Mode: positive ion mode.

MsmsSpectrum(spectrum=1, charge_state="1+", precursor=254.0997, ions=[(86.0601, 3), (87.0442, 60, "C4H7O2+"), (88.0476, 3), (101.0597, 2), (172.0969, 100, "C8H14NO3+ loss of C2H3NaO2"), (173.1006, 9), (184.8897, 1), (186.1124, 3), (194.0788, 6, "C8H13NNaO3+ loss of C2H4O2"), (254.0997, 13, "C10H17NNaO5+ precursor")])
Interpretation: [M+Na]+ of C10H17NO5; best candidate, uncertain: 2-[acetyl(2-acetyloxyethyl)amino]ethyl acetate, CC(=O)OCCN(CCOC(C)=O)C(C)=O. Retention 7.5 min.
Candidates for C10H17NO5 [M+Na]+, with the chance of each: 2-[acetyl(2-acetyloxyethyl)amino]ethyl acetate, CC(=O)OCCN(CCOC(C)=O)C(C)=O: 0.65; not listed: 0.35

MsmsSpectrum(spectrum=2, charge_state="1+", precursor=437.1930, ions=[(89.0596, 25), (90.9766, 7), (107.9668, 6), (133.0863, 9), (148.9825, 6), (213.2336, 6), (239.1491, 7, "C10H23O6+"), (344.9348, 8), (347.9927, 7), (437.1913, 100, "C24H30NaO6+ precursor")])
Interpretation: Ion formula probably C24H30NaO6+. A better scan would help confirm this. Retention 7.5 min.

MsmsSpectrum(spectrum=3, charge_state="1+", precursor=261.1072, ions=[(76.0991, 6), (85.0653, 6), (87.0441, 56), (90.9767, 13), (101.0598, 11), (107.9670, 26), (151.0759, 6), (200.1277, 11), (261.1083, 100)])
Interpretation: Small ions: 87.0441 C4H7O2+, 85.0653 C5H9O+. Retention 7.5 min.

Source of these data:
Organism or sample type: Homo sapiens
Instrument: Q Exactive
Study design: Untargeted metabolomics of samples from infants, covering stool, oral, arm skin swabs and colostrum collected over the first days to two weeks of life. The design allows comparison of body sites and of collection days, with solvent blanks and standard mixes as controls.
Material: oral cavity swab
Method: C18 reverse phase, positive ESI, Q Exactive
Extract: ethanol-water (9:1)
Time: day 3
